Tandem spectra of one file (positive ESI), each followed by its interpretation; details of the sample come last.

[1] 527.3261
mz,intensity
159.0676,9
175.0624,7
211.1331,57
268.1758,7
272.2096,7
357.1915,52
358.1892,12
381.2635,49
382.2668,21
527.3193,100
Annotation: Tentatively Rha-C10-C10, CCCCCCCC(CC(=O)O)OC(=O)CC(CCCCCCC)OC1OC(C)C(O)C(O)C1O or a related isomer (C26H48O9, [M+Na]+). This scan alone may not settle the call. Estimated probability 0.59. RT = 5.0 min.
Assigned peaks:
211.1331: C12H19O3+
527.3193: C26H48NaO9+ precursor
Possible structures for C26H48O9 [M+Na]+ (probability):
0.46 Rha-C10-C10, CCCCCCCC(CC(=O)O)OC(=O)CC(CCCCCCC)OC1OC(C)C(O)C(O)C1O
0.54 not listed

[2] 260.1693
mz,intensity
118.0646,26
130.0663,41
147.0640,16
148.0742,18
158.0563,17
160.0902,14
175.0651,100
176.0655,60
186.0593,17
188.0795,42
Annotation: Likely calcium adduct ion: CaC15H26N+. This scan alone may not settle the call. Estimated probability 0.57. RT = 5.0 min

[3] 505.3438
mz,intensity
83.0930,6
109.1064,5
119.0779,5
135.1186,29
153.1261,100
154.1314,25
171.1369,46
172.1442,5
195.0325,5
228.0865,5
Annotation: Likely Rha-C10-C10, CCCCCCCC(CC(=O)O)OC(=O)CC(CCCCCCC)OC1OC(C)C(O)C(O)C1O or a close isomer (C26H48O9, [M+H]+). Likely class: Fatty Acyls. Estimated probability 0.77. RT = 5.0 min.
Assigned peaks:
135.1186: C10H15+
153.1261: C10H17O+
171.1369: C10H19O2+
Possible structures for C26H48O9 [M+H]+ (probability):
0.77 Rha-C10-C10, CCCCCCCC(CC(=O)O)OC(=O)CC(CCCCCCC)OC1OC(C)C(O)C(O)C1O
0.23 not listed

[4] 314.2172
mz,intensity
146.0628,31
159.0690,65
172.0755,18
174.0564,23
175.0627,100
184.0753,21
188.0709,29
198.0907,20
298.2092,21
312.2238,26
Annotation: Best ion formula, uncertain: C20H28NO2+. Estimated probability 0.74. RT = 5.0 min.
Assigned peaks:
172.0755: C11H10NO+ (loss of C9H18O)
174.0564: C10H8NO2+ (loss of C10H20)
184.0753: C12H10NO+ (loss of C8H18O)
188.0709: C11H10NO2+ (loss of C9H18)
198.0907: C13H12NO+ (loss of C7H16O)
Possible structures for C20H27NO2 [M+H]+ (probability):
0.07 1-hydroxy-2-[(Z)-undec-4-enyl]quinolin-4-one, CCCCCCC=CCCCc1cc(=O)c2ccccc2n1O
0.05 1-methoxy-3-methyl-2-[(E)-non-2-enyl]quinolin-4-one, CCCCCCC=CCc1c(C)c(=O)c2ccccc2n1OC
0.88 not listed

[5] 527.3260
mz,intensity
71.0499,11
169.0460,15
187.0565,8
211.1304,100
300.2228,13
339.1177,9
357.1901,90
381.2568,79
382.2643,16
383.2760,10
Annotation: Likely Rha-C10-C10, CCCCCCCC(CC(=O)O)OC(=O)CC(CCCCCCC)OC1OC(C)C(O)C(O)C1O or a close isomer (C26H48O9, [M+Na]+). Likely class: Fatty Acyls. Estimated probability 0.77. RT = 5.0 min.
Assigned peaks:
71.0499: C4H7O+
169.0460: C6H10NaO4+
187.0565: C6H12NaO5+
381.2568: C20H38NaO5+ (loss of C6H10O4)
Possible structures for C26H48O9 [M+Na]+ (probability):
0.77 Rha-C10-C10, CCCCCCCC(CC(=O)O)OC(=O)CC(CCCCCCC)OC1OC(C)C(O)C(O)C1O
0.23 not listed

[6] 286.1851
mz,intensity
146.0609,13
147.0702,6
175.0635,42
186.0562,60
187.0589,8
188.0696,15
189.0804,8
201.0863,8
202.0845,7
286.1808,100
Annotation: Likely calcium adduct ion: CaC15H29NNa+. Estimated probability 0.79. RT = 5.1 min

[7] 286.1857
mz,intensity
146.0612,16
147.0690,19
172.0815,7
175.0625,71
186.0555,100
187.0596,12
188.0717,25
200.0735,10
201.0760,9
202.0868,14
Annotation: Likely calcium adduct ion: CaC15H29NNa+. Estimated probability 0.79. RT = 5.1 min

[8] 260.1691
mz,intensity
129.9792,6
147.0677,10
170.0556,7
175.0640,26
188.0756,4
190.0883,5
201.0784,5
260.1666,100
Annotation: Tentatively 2-heptyl-3-hydroxy-4(1H)-Quinolone, CCCCCCCc1nc2ccccc2c(O)c1O or a related isomer (C16H21NO2, [M+H]+). Estimated probability 0.52. RT = 5.2 min.
Assigned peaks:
190.0883: C11H12NO2+ (loss of C5H10)
260.1666: C16H22NO2+ precursor
Possible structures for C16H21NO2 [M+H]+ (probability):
0.17 2-heptyl-3-hydroxy-4(1H)-Quinolone, CCCCCCCc1nc2ccccc2c(O)c1O
0.83 not listed

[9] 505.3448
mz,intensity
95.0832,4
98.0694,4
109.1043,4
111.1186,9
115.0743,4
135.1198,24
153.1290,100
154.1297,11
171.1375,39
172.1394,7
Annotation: Likely Rha-C10-C10, CCCCCCCC(CC(=O)O)OC(=O)CC(CCCCCCC)OC1OC(C)C(O)C(O)C1O or a close isomer (C26H48O9, [M+H]+). Likely class: Fatty Acyls. Estimated probability 0.79. RT = 5.2 min.
Assigned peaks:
111.1186: C8H15+
115.0743: C6H11O2+
153.1290: C10H17O+
171.1375: C10H19O2+
Possible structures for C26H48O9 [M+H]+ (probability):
0.79 Rha-C10-C10, CCCCCCCC(CC(=O)O)OC(=O)CC(CCCCCCC)OC1OC(C)C(O)C(O)C1O
0.21 not listed

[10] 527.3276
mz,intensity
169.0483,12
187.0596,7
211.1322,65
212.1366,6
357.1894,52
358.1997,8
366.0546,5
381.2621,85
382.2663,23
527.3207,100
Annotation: Likely Rha-C10-C10, CCCCCCCC(CC(=O)O)OC(=O)CC(CCCCCCC)OC1OC(C)C(O)C(O)C1O or a close isomer (C26H48O9, [M+Na]+). Likely class: Fatty Acyls. Estimated probability 0.80. RT = 5.2 min.
Assigned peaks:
381.2621: C20H38NaO5+ (loss of C6H10O4)
527.3207: C26H48NaO9+ precursor
Possible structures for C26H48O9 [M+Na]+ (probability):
0.80 Rha-C10-C10, CCCCCCCC(CC(=O)O)OC(=O)CC(CCCCCCC)OC1OC(C)C(O)C(O)C1O
0.20 not listed

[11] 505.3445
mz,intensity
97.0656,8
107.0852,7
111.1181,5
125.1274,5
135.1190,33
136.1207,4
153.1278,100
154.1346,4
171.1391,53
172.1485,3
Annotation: Likely Rha-C10-C10, CCCCCCCC(CC(=O)O)OC(=O)CC(CCCCCCC)OC1OC(C)C(O)C(O)C1O or a close isomer (C26H48O9, [M+H]+). Likely class: Fatty Acyls. Estimated probability 0.79. RT = 5.2 min.
Assigned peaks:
97.0656: C6H9O+
107.0852: C8H11+
111.1181: C8H15+
153.1278: C10H17O+
171.1391: C10H19O2+
Possible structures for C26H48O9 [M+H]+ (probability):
0.79 Rha-C10-C10, CCCCCCCC(CC(=O)O)OC(=O)CC(CCCCCCC)OC1OC(C)C(O)C(O)C1O
0.21 not listed

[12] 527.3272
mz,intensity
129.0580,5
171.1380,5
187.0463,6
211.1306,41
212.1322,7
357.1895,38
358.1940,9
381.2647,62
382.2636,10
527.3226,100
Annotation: Likely Rha-C10-C10, CCCCCCCC(CC(=O)O)OC(=O)CC(CCCCCCC)OC1OC(C)C(O)C(O)C1O or a close isomer (C26H48O9, [M+Na]+). Likely class: Fatty Acyls. Estimated probability 0.77. RT = 5.2 min.
Assigned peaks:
171.1380: C10H19O2+
187.0463: C4H11O8+
527.3226: C26H48NaO9+ precursor
Possible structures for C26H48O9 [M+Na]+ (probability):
0.77 Rha-C10-C10, CCCCCCCC(CC(=O)O)OC(=O)CC(CCCCCCC)OC1OC(C)C(O)C(O)C1O
0.23 not listed

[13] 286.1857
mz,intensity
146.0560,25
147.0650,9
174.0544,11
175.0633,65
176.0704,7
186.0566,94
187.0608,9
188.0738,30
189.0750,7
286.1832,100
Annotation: Likely calcium adduct ion: CaC15H29NNa+. Estimated probability 0.79. RT = 5.2 min

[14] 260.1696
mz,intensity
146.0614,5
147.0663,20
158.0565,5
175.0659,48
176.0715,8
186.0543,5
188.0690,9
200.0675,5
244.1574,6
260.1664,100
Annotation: Likely calcium adduct ion: CaC15H26N+. This scan alone may not settle the call. Estimated probability 0.68. RT = 5.2 min

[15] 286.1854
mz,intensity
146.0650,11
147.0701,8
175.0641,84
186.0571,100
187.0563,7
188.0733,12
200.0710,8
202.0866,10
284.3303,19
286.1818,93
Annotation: Likely calcium adduct ion: CaC17H28N+. Estimated probability 0.73. RT = 5.3 min

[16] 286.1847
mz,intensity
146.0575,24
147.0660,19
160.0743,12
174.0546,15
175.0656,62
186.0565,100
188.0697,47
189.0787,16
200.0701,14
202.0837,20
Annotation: Likely calcium adduct ion: CaC15H29NNa+. Estimated probability 0.79. RT = 5.3 min

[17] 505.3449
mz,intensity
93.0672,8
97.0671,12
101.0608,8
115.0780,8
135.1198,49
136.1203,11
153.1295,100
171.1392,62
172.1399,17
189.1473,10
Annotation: Likely Rha-C10-C10, CCCCCCCC(CC(=O)O)OC(=O)CC(CCCCCCC)OC1OC(C)C(O)C(O)C1O or a close isomer (C26H48O9, [M+H]+). Some main peaks are unassigned, so the spectrum may be mixed. RT = 5.3 min

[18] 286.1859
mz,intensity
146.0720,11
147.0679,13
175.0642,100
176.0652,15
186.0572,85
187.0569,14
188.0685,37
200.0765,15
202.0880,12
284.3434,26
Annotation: Likely calcium adduct ion: CaC17H28N+. Estimated probability 0.73. RT = 5.4 min

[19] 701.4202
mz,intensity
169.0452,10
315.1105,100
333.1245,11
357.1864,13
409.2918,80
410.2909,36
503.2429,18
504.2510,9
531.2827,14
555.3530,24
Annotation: Tentatively CCCCCCCCCC(CC(=O)O)OC(=O)CC(CCCCCCC)OC1OC(C)C(O)C(O)C1OC1OC(C)C(O)C(O)C1O or a related isomer (C34H62O13, [M+Na]+). Likely class: Fatty Acyls. Estimated probability 0.52. RT = 5.4 min.
Assigned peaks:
169.0452: C6H10NaO4+
315.1105: C14H19O8+
Possible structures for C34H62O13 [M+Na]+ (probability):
0.38 CCCCCCCCCC(CC(=O)O)OC(=O)CC(CCCCCCC)OC1OC(C)C(O)C(O)C1OC1OC(C)C(O)C(O)C1O
0.62 not listed

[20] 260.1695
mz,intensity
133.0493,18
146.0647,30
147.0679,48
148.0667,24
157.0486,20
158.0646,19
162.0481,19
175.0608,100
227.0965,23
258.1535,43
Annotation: Likely calcium adduct ion: CaC15H26N+. This scan alone may not settle the call. Estimated probability 0.66. RT = 5.4 min

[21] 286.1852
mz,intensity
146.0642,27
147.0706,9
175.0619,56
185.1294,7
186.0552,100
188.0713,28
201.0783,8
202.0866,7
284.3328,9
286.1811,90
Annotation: Likely calcium adduct ion: CaC15H29NNa+. Estimated probability 0.79. RT = 5.4 min

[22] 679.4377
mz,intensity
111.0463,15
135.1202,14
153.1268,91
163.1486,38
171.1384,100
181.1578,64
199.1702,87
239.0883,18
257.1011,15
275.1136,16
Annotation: Tentatively CCCCCCCCCC(CC(=O)O)OC(=O)CC(CCCCCCC)OC1OC(C)C(O)C(O)C1OC1OC(C)C(O)C(O)C1O or a related isomer (C34H62O13, [M+H]+). Likely class: Fatty Acyls. Estimated probability 0.52. RT = 5.4 min.
Assigned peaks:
153.1268: C10H17O+
163.1486: C12H19+
171.1384: C10H19O2+
181.1578: C12H21O+
199.1702: C12H23O2+
257.1011: C12H17O6+
275.1136: C12H19O7+
Possible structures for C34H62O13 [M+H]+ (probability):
0.16 CCCCCCCCCC(CC(=O)O)OC(=O)CC(CCCCCCC)OC1OC(C)C(O)C(O)C1OC1OC(C)C(O)C(O)C1O
0.14 CCCCCCCCCC(CC(=O)OC(CCCCCCC)CC(=O)O)OC1OC(C)C(O)C(O)C1OC1OC(C)C(O)C(O)C1O
0.04 CCCCCCCCCC(CC(=O)O)OC(=O)CC(CCCCCCC)OC1OC(C)C(O)C(OC2OC(C)C(O)C(O)C2O)C1O
0.66 not listed

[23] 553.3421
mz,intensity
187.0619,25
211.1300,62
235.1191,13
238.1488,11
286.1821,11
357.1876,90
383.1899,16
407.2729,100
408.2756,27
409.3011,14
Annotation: Likely formula C28H50O9 ([M+Na]+, ion C28H50NaO9+). Likely class: Fatty Acyls. This scan alone may not settle the call. Estimated probability 0.89. RT = 5.5 min.
Assigned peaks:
187.0619: C8H11O5+
211.1300: C10H20NaO3+
235.1191: C10H19O6+
407.2729: C22H40NaO5+ (loss of C6H10O4)
Possible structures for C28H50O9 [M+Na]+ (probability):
0.16 CCCCCCC=CCC(CC(=O)OC(CCCCCCC)CC(=O)O)OC1OC(C)C(O)C(O)C1O
0.05 CCCCCCCC=CC(CC(=O)O)OC(=O)CC(CCCCCCC)OC1OC(C)C(O)C(O)C1O (in silico)
0.79 not listed

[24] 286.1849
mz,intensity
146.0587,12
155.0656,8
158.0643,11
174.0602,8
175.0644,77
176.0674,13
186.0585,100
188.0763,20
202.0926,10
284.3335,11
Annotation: Likely calcium adduct ion: CaC15H29NNa+. This scan alone may not settle the call. Estimated probability 0.77. RT = 5.5 min

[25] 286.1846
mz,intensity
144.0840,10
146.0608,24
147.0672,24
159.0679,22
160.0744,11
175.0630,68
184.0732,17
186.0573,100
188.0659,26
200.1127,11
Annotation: Likely calcium adduct ion: CaC15H29NNa+. This scan alone may not settle the call. Estimated probability 0.77. RT = 5.6 min

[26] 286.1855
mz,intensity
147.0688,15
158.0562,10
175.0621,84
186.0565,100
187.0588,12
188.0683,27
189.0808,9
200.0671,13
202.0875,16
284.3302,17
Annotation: Likely calcium adduct ion: CaC15H29NNa+. Estimated probability 0.79. RT = 5.6 min

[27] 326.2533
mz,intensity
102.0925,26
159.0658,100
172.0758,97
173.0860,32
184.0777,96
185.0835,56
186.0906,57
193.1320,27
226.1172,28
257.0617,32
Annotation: Best ion formula, uncertain: C22H32NO+. Estimated probability 0.64. RT = 5.6 min.
Assigned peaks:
102.0925: C5H12NO+
172.0758: C11H10NO+ (loss of C11H22)
184.0777: C12H10NO+ (loss of C10H22)
186.0906: C12H12NO+ (loss of C10H20)

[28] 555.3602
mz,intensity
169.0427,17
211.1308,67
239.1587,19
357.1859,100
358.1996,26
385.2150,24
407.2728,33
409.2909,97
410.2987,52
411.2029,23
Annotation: Tentatively CCCCCCCCCC(CC(=O)O)OC(=O)CC(CCCCCCC)OC1OC(C)C(O)C(O)C1O or a related isomer (C28H52O9, [M+Na]+). Estimated probability 0.51. RT = 5.7 min.
Assigned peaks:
357.1859: C16H30NaO7+ (loss of C12H22O2)
385.2150: C18H34NaO7+ (loss of C10H18O2)
407.2728: C22H40NaO5+ (loss of C6H12O4)
409.2909: C22H42NaO5+ (loss of C6H10O4)
411.2029: C19H32NaO8+ (loss of C9H20O)
Possible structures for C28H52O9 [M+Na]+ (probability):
0.41 CCCCCCCCCC(CC(=O)O)OC(=O)CC(CCCCCCC)OC1OC(C)C(O)C(O)C1O
0.14 CCCCCCCCCC(CC(=O)OC(CCCCCCC)CC(=O)O)OC1OC(C)C(O)C(O)C1O
0.45 not listed

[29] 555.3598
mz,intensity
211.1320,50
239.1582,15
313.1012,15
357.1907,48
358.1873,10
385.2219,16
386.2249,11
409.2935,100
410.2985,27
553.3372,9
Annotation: Tentatively CCCCCCCCCC(CC(=O)O)OC(=O)CC(CCCCCCC)OC1OC(C)C(O)C(O)C1O or a related isomer (C28H52O9, [M+Na]+). Likely class: Fatty Acyls. Estimated probability 0.51. RT = 5.7 min.
Possible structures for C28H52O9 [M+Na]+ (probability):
0.41 CCCCCCCCCC(CC(=O)O)OC(=O)CC(CCCCCCC)OC1OC(C)C(O)C(O)C1O
0.14 CCCCCCCCCC(CC(=O)OC(CCCCCCC)CC(=O)O)OC1OC(C)C(O)C(O)C1O
0.45 not listed

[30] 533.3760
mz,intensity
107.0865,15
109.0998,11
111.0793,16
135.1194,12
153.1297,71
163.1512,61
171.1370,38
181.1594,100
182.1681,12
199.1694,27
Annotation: Tentatively CCCCCCCCCC(CC(=O)OC(CCCCCCC)CC(=O)O)OC1OC(C)C(O)C(O)C1O or a related isomer (C28H52O9, [M+H]+). Likely class: Fatty Acyls. Estimated probability 0.52. RT = 5.7 min.
Assigned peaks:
107.0865: C8H11+
109.0998: C8H13+
111.0793: C7H11O+
171.1370: C10H19O2+
181.1594: C12H21O+
199.1694: C12H23O2+
Possible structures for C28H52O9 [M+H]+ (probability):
0.26 CCCCCCCCCC(CC(=O)OC(CCCCCCC)CC(=O)O)OC1OC(C)C(O)C(O)C1O
0.18 CCCCCCCCCC(CC(=O)O)OC(=O)CC(CCCCCCC)OC1OC(C)C(O)C(O)C1O
0.56 not listed

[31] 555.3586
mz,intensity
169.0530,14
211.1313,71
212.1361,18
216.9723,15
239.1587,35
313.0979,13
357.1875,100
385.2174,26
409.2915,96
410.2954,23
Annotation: Tentatively CCCCCCCCCC(CC(=O)O)OC(=O)CC(CCCCCCC)OC1OC(C)C(O)C(O)C1O or a related isomer (C28H52O9, [M+Na]+). Likely class: Fatty Acyls. Estimated probability 0.51. RT = 5.7 min.
Assigned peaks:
409.2915: C22H42NaO5+ (loss of C6H10O4)
Possible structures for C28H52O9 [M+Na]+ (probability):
0.41 CCCCCCCCCC(CC(=O)O)OC(=O)CC(CCCCCCC)OC1OC(C)C(O)C(O)C1O
0.14 CCCCCCCCCC(CC(=O)OC(CCCCCCC)CC(=O)O)OC1OC(C)C(O)C(O)C1O
0.45 not listed

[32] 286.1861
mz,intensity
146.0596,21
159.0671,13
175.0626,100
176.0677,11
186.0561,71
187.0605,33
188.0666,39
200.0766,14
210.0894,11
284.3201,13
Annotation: Likely calcium adduct ion: CaC17H28N+. This scan alone may not settle the call. Estimated probability 0.58. RT = 5.7 min

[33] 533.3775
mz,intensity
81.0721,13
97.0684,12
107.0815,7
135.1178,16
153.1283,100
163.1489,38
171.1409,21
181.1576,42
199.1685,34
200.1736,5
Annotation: Tentatively CCCCCCCCCC(CC(=O)OC(CCCCCCC)CC(=O)O)OC1OC(C)C(O)C(O)C1O or a related isomer (C28H52O9, [M+H]+). Likely class: Fatty Acyls. Estimated probability 0.52. RT = 5.8 min.
Assigned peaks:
135.1178: C10H15+
153.1283: C10H17O+
163.1489: C12H19+
181.1576: C12H21O+
199.1685: C12H23O2+
Possible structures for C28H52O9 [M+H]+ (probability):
0.26 CCCCCCCCCC(CC(=O)OC(CCCCCCC)CC(=O)O)OC1OC(C)C(O)C(O)C1O
0.18 CCCCCCCCCC(CC(=O)O)OC(=O)CC(CCCCCCC)OC1OC(C)C(O)C(O)C1O
0.56 not listed

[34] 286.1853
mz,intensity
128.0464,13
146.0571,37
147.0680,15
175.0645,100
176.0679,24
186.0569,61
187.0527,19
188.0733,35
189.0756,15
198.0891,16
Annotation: Likely calcium adduct ion: CaC15H29NNa+. Estimated probability 0.79. RT = 5.8 min

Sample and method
Organism or sample type: Pseudomonas aeruginosa
MS platform: microTOF LC
Extract: ethyl acetate/methanol
Strain: PA14
Genotype: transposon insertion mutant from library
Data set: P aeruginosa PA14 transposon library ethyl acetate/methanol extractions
